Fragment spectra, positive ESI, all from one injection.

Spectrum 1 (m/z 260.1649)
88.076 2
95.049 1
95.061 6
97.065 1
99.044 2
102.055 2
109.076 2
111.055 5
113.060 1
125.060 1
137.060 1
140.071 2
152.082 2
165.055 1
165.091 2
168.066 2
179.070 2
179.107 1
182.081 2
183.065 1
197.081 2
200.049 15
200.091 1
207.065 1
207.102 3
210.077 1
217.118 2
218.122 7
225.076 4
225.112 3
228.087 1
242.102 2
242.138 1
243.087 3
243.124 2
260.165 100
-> Fragments with one fitting formula: 165.091 C10H13O2+, 140.071 C7H10NO2+, 125.060 C7H9O2+, 113.060 C6H9O2+, 109.076 C6H9N2+, 102.055 C4H8NO2+, 99.044 C5H7O2+, 97.065 C6H9O+, 95.061 C5H7N2+, 95.049 C6H7O+, 88.076 C4H10NO+. No formula scored well. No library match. Eluted at 2.8 min.

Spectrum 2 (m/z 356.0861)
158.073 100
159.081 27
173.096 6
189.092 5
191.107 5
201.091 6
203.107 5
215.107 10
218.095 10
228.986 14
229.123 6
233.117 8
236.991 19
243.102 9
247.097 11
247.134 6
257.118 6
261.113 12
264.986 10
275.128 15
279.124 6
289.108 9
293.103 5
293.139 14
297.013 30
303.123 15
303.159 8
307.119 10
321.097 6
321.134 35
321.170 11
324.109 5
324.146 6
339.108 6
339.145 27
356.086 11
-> Neutral losses: C3H9N to 297.013. No formula scored well. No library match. Eluted at 5.1 min.

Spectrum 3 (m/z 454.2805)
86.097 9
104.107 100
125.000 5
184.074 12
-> Ion formula probably C24H40NO7+. Another ion of the same compound would help confirm this. Eluted at 9.6 min.
Annotated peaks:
  184.074 C9H12O4+•
  104.107 C5H14NO+
  86.097 C5H12N+

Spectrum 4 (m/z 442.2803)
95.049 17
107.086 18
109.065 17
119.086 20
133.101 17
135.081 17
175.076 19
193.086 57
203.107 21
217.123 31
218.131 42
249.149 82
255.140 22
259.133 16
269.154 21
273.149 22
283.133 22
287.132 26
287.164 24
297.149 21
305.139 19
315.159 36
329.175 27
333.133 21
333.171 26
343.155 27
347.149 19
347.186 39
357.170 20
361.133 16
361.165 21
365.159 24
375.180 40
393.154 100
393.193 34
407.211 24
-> Ion formula probably C23H40NO7+. Much of the strong signal is not assigned to this ion. Eluted at 8.7 min.

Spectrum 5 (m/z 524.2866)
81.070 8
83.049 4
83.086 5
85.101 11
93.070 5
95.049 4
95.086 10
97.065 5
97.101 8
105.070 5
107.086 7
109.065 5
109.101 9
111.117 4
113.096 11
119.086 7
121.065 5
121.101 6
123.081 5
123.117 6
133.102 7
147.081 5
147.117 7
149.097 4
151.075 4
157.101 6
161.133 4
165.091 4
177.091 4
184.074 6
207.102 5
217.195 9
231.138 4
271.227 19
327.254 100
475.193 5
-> Fragments with one fitting formula: 157.101 C12H13+, 147.117 C11H15+, 133.102 C10H13+, 123.117 C9H15+, 121.101 C9H13+, 119.086 C9H11+, 113.096 C7H13O+, 109.101 C8H13+, 109.065 C7H9O+, 107.086 C8H11+, 105.070 C8H9+, 97.101 C7H13+, 95.086 C7H11+, 85.101 C6H13+, 81.070 C6H9+. Ranked ion formulas (unconfirmed): C27H42NO9+ (96% of fragment height). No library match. Eluted at 9.1 min.

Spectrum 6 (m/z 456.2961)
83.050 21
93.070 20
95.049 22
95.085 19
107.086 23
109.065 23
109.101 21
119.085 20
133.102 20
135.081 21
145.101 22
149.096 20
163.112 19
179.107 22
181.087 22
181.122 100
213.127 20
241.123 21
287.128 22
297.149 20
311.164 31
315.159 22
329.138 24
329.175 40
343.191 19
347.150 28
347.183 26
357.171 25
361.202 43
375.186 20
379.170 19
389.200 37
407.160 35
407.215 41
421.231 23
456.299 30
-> Ion formula probably C24H42NO7+. Eluted at 9.2 min.
Annotated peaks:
  456.299 precursor
  361.202 C21H29O5+ loss of C3H13NO2
  343.191 C21H27O4+ loss of C3H15NO3
  241.123 C16H17O2+
  213.127 C15H17O+
  181.122 C11H17O2+
  181.087 C10H13O3+
  179.107 C11H15O2+
  163.112 C11H15O+
  149.096 C10H13O+
  145.101 C11H13+
  135.081 C9H11O+
  133.102 C10H13+
  119.085 C9H11+
  109.101 C8H13+
  109.065 C7H9O+
  107.086 C8H11+
  95.085 C7H11+
  95.049 C6H7O+
  93.070 C7H9+
  83.050 C5H7O+

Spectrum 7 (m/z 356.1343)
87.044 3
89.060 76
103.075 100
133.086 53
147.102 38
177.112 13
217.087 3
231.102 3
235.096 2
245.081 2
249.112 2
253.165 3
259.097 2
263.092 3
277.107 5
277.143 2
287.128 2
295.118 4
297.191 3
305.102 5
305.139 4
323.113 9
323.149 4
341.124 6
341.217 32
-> Ion formula probably C16H22NO8+. Eluted at 3.8 min.
Annotated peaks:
  295.118 C15H19O6+ loss of CH3NO2
  277.107 C15H17O5+ loss of CH5NO3
  177.112 C8H17O4+ loss of C8H5NO4
  147.102 C7H15O3+
  133.086 C6H13O3+
  103.075 C5H11O2+
  89.060 C4H9O2+

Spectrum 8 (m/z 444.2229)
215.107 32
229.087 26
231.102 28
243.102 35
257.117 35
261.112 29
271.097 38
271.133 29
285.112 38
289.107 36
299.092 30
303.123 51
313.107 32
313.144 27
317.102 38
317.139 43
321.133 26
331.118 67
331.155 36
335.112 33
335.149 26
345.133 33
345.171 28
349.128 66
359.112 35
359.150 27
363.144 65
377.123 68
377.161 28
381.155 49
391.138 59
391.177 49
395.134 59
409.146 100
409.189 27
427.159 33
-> Ion C21H34NO9+, likely [M+NH4]+ of C21H30O9; structure open. Much of the strong signal is not assigned to this ion. Eluted at 5.4 min.

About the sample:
Source given for the study: Ocean Environmental Samples
Mass spectrometer: Q Exactive
This injection: method: Q Exactive LC-MS
Title: 220420 PlumesBlooms EnvMetabOrbi
Tags: Ocean
Accession: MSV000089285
